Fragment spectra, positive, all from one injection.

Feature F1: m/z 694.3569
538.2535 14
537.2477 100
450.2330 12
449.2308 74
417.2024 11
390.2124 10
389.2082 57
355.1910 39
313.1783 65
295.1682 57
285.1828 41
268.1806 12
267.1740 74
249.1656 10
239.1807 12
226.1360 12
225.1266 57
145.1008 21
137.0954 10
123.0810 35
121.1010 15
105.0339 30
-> Small ions: 123.0810 C8H11O+. tR 624 s.

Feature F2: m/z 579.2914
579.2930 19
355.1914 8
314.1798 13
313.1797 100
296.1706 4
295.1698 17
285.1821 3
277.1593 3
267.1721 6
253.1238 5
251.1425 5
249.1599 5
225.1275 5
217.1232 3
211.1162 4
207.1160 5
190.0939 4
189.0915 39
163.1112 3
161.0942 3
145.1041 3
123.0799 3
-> Tentative composition C34H43O8+. tR 626 s.
Peak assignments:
- 189.0915 = C12H13O2+
- 207.1160 = C16H15+
- 225.1275 = C16H17O+
- 251.1425 = C18H19O+
- 267.1721 = C19H23O+
- 295.1698 = C20H23O2+
- 313.1797 = C20H25O3+
- 355.1914 = C22H27O4+
- 579.2930 = precursor

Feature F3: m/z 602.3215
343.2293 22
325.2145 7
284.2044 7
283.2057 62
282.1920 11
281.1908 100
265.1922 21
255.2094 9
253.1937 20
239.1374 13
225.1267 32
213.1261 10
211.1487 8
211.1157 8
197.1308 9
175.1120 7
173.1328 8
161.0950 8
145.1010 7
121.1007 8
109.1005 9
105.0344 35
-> Small ions: 173.1328 C13H17+, 109.1005 C8H13+. tR 608 s.

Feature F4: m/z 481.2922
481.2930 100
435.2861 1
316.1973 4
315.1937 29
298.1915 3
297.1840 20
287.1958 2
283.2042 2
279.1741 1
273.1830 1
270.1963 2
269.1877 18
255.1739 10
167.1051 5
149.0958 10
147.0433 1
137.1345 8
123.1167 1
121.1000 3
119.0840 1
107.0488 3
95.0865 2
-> Small ions: 149.0958 C10H13O+. tR 610 s.

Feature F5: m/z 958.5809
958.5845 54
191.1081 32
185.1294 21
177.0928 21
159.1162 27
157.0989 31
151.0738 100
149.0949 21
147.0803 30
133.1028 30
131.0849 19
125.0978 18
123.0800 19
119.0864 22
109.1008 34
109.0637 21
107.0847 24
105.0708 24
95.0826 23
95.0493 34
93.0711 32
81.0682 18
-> Tentative composition C53H84NO14+. tR 609 s.

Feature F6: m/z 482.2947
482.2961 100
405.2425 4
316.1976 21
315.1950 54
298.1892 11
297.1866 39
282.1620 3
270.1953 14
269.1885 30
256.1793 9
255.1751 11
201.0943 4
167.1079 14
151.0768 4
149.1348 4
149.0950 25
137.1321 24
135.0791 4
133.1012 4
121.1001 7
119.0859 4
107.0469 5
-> Small ions: 137.1321 C10H17+, 119.0859 C9H11+. tR 609 s.

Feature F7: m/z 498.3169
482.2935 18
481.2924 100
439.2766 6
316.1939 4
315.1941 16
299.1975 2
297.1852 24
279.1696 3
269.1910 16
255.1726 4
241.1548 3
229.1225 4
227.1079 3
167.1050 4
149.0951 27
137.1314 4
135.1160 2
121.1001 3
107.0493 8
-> Tentative composition C30H44NO5+. tR 608 s.
Peak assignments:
- 107.0493 = C7H7O+
- 149.0951 = C10H13O+
- 255.1726 = C18H23O+
- 297.1852 = C20H25O2+
- 315.1941 = C20H27O3+
- 481.2924 = C30H41O5+

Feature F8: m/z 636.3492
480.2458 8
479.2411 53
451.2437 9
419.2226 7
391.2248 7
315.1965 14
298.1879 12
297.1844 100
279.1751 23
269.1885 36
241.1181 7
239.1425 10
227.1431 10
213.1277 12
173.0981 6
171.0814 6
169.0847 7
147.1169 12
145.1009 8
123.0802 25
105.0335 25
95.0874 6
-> No confident match or formula. tR 633 s.

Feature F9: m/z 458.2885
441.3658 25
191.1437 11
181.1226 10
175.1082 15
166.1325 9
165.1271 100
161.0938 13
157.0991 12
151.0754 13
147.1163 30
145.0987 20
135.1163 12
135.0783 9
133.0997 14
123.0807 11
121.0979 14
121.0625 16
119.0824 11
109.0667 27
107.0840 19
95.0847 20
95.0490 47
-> Small ions: 123.0807 C8H11O+, 95.0847 C7H11+. tR 607 s.

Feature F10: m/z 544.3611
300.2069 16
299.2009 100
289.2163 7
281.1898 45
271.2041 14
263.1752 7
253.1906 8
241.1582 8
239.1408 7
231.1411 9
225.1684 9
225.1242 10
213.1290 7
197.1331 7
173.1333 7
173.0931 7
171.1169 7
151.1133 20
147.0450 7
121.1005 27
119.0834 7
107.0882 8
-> Tentative composition C32H50NO6+. tR 617 s.
Peak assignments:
- 171.1169 = C13H15+
- 197.1331 = C15H17+
- 241.1582 = C17H21O+
- 271.2041 = C19H27O+
- 281.1898 = C20H25O+
- 289.2163 = C19H29O2+
- 299.2009 = C20H27O2+

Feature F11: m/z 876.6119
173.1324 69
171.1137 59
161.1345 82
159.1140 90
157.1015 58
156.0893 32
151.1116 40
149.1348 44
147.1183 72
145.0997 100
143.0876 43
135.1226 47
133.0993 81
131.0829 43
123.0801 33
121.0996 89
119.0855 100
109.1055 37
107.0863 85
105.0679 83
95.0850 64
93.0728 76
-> Tentative composition C50H86NO11+. Some main peaks are unassigned, so the spectrum may be mixed. tR 633 s.

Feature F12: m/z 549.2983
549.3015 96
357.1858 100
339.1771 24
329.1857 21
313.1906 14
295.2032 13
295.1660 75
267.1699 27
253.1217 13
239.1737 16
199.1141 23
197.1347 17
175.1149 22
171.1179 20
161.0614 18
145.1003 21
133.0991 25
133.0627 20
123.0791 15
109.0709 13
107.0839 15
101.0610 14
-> Unknown. tR 609 s.

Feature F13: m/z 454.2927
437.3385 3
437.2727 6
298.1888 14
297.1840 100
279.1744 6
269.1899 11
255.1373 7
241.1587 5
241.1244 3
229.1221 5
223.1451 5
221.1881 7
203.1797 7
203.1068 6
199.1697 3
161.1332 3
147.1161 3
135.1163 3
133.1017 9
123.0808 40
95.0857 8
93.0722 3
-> Tentative composition C28H40NO4+. tR 625 s.
Peak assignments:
- 95.0857 = C7H11+
- 123.0808 = C8H11O+
- 203.1068 = C13H15O2+
- 203.1797 = C15H23+
- 221.1881 = C15H25O+
- 229.1221 = C15H17O2+
- 241.1587 = C17H21O+
- 255.1373 = C17H19O2+
- 269.1899 = C19H25O+
- 279.1744 = C20H23O+
- 297.1840 = C20H25O2+

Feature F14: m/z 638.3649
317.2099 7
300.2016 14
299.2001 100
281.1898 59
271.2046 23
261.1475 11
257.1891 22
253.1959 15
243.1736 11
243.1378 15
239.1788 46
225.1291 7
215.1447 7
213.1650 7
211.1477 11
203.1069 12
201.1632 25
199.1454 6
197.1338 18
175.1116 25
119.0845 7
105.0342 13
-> Tentative composition C37H52NO8+. tR 615 s.
Peak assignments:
- 105.0342 = C7H5O+
- 119.0845 = C9H11+
- 175.1116 = C12H15O+
- 201.1632 = C15H21+
- 203.1069 = C13H15O2+
- 211.1477 = C16H19+
- 239.1788 = C18H23+
- 243.1378 = C16H19O2+
- 243.1736 = C17H23O+
- 253.1959 = C19H25+
- 257.1891 = C18H25O+
- 261.1475 = C16H21O3+
- 271.2046 = C19H27O+
- 281.1898 = C20H25O+
- 299.2001 = C20H27O2+
- 317.2099 = C20H29O3+

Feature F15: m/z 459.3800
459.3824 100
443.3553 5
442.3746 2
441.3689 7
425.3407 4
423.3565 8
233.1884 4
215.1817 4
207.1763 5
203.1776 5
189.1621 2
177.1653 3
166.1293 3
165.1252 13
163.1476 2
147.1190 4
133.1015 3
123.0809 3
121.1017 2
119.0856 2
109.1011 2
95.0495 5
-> Composition C30H51O3+; not identified further. tR 602 s.

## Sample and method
Source given for the study: eudicotyledons
Instrument: Maxis II q-TOF
Preparation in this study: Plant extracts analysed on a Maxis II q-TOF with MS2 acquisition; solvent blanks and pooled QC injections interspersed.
Study: Various plant parts
